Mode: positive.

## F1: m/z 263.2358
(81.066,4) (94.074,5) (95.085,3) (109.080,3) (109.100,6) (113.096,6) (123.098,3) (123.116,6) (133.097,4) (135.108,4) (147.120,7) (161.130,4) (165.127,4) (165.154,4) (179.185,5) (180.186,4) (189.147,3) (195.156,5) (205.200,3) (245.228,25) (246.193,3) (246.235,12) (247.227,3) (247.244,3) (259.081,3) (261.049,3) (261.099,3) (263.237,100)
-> Precursor loses H2O to 245.228. Fragment formulas: 245.228 C18H29+, 123.116 C9H15+, 113.096 C7H13O+, 109.100 C8H13+. Ion formula C18H31O+; adduct and structure open. Observed at 6.2 min.

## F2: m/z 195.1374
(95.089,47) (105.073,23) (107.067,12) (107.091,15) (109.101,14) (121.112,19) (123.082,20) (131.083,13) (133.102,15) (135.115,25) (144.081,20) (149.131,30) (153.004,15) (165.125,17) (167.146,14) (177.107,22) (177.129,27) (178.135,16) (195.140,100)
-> Precursor loses H2O to 177.129. Likely formula C12H18O2 ([M+H]+, ion C12H19O2+). Observed at 6.0 min.

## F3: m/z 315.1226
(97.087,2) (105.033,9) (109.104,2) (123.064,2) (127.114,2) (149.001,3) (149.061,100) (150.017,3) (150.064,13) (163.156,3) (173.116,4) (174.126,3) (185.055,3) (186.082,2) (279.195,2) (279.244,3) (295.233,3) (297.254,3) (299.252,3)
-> [M+H]+ of C18H18O5, probably Diethylene glycol dibenzoate, O=C(OCCOCCOC(=O)c1ccccc1)c1ccccc1. A better scan would help confirm this. (p = 0.87). Observed at 6.3 min.
Candidates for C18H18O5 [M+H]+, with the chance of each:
  Diethylene glycol dibenzoate, O=C(OCCOCCOC(=O)c1ccccc1)c1ccccc1 (87%)
  none of these (13%)

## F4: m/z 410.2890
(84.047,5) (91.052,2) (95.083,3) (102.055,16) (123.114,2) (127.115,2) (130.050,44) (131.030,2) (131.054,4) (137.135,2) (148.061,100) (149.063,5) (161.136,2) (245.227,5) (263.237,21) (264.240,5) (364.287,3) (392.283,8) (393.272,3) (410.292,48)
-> Likely formula C23H39NO5 ([M+H]+, ion C23H40NO5+). Likely class: Carboxylic acids and derivatives. (p = 0.93). Observed at 6.2 min.

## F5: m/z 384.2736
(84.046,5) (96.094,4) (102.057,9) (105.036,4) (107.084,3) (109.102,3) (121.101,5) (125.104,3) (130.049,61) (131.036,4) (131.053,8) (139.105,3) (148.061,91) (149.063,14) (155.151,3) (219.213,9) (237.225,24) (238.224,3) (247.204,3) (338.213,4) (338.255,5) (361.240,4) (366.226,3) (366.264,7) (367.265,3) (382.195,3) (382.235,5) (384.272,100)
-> Fragments: 219.213 C16H27+, 148.061 C5H10NO4+, 130.049 C5H8NO3+, 102.057 C4H8NO2+. Likely the lipid FA 16:1 amide of glutamic acid (C21H37NO5, [M+H]+). (p = 0.78). Observed at 6.1 min.

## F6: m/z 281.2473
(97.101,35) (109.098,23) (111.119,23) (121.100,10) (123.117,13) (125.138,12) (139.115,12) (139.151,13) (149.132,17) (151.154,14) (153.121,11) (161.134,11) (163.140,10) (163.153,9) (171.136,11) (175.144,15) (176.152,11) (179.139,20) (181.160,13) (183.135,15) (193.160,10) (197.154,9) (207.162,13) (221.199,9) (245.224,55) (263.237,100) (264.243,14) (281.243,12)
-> Precursor loses H2O to 263.237. Ion formula C18H33O2+; adduct and structure open. Observed at 6.2 min.

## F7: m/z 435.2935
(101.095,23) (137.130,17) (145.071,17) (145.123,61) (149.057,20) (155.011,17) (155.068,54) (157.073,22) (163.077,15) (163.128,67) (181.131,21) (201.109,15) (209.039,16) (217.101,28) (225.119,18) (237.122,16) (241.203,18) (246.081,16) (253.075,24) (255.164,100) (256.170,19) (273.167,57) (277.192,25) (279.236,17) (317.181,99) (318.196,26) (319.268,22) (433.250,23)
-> Tentative composition C22H43O8+. A better scan would help confirm this. Much of the strong signal is not assigned to this ion. Observed at 6.0 min.

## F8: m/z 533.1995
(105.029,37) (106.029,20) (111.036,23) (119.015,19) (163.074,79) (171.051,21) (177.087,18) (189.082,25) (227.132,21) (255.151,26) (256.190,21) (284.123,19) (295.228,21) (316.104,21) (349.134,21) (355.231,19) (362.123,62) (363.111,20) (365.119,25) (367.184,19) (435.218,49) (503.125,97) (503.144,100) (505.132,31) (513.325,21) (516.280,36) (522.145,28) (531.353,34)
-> Tentative composition C26H26FN8O4+. A better scan would help confirm this. Observed at 6.0 min.

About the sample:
Species: Homo sapiens
MS platform: maXis
Sample: clinical group: deceased; method: reverse phase C18, positive ESI, maXis II; material: skin swab; extract: 80% methanol; treatment: decomposition of donor body outdoors
Title: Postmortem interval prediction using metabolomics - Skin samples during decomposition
